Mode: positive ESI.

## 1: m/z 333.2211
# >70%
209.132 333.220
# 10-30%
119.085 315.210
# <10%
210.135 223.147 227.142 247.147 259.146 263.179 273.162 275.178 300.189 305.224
Tentative composition C24H29O+. Another ion of the same compound would help confirm this. RT = 242 s.
Peaks:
  333.220 = C24H29O+ precursor
  315.210 = C24H27+ (H2O lost)
  263.179 = C20H23+ (C4H6O lost)
  223.147 = C17H19+
  209.132 = C16H17+
  119.085 = C9H11+

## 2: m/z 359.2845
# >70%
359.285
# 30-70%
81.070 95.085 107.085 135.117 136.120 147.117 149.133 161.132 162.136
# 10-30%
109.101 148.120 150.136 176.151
By mass alone: 149.133 C11H17+, 147.117 C11H15+, 135.117 C10H15+, 109.101 C8H13+, 107.085 C8H11+, 95.085 C7H11+, 81.070 C6H9+. RT = 309 s

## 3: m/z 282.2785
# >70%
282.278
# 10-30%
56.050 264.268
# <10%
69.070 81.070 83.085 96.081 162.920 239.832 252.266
The ion is C18H36NO+. RT = 359 s.
Peaks:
  282.278 = C18H36NO+ precursor
  264.268 = C18H34N+ (H2O lost)
  96.081 = C6H10N+
  83.085 = C6H11+
  81.070 = C6H9+
  69.070 = C5H9+
  56.050 = C3H6N+

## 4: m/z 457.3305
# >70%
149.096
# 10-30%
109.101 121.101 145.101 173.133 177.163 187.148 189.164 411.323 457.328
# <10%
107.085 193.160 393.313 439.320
Likely formula C29H44O4 ([M+H]+, ion C29H45O4+). RT = 365 s.
Peaks:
  457.328 = C29H45O4+ precursor
  439.320 = C29H43O3+ (H2O lost)
  189.164 = C14H21+
  187.148 = C14H19+
  177.163 = C13H21+
  173.133 = C13H17+
  149.096 = C10H13O+
  145.101 = C11H13+
  121.101 = C9H13+
  109.101 = C8H13+
  107.085 = C8H11+
Possible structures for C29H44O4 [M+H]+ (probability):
  30-Norhederagenin, C=C1CCC2(C(=O)O)CCC3(C)C(=CCC4C5(C)CCC(O)C(C)(CO)C5CCC43C)C2C1: 0.11
  CC(C)=CCCC1=C2C(CC3(C)C2CC(O)C2C4(C)CCC(O)C(C)C4CCC23C)OC1=O: 0.04
  other: 0.85

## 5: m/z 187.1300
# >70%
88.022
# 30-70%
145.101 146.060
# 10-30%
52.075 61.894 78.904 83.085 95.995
No annotation. RT = 367 s

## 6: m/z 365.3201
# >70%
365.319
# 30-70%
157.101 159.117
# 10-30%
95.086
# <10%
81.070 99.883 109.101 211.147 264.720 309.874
Tentative composition C27H41+. RT = 587 s.
Peaks:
  365.319 = C27H41+ precursor
  211.147 = C16H19+
  159.117 = C12H15+
  157.101 = C12H13+
  109.101 = C8H13+
  95.086 = C7H11+
  81.070 = C6H9+

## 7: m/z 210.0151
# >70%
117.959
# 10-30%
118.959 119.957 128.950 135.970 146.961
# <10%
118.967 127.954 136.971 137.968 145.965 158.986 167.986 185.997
Reads as inorganic or metal-containing ion. RT = 714 s

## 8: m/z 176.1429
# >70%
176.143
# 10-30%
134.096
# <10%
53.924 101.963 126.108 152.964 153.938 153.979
Tentative composition C12H18N+. RT = 721 s

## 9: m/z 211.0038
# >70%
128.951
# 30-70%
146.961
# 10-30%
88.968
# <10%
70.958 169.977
Reads as inorganic or metal-containing ion. RT = 724 s

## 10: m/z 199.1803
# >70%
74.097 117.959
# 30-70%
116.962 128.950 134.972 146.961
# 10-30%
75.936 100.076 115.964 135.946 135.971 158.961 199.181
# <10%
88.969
Reads as inorganic or metal-containing ion. RT = 725 s

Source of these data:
Organism: Rattus norvegicus
Mass spectrometer: Q Exactive
Preparation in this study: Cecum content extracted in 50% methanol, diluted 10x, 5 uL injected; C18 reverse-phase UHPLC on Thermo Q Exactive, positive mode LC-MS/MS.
Sample metadata: material: cecum; method: C18 reverse phase, positive mode, Q Exactive; extract: 50% MeOH; setting: site NY
Dataset: CMI - SEED - Cecum Metabolomics
Tags: rat, cecum, SEED, CMI
MassIVE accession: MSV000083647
